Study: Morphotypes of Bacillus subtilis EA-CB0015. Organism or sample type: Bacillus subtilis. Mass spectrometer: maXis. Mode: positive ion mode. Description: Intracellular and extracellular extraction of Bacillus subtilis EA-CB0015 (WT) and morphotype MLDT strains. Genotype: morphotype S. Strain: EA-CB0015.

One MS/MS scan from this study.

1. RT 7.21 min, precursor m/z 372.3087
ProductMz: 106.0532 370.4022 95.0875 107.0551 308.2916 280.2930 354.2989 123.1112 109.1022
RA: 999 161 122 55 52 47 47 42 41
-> Ion formula probably C21H42NO4+. The call may need more than this one scan. Some main peaks are unassigned, so the spectrum may be mixed.
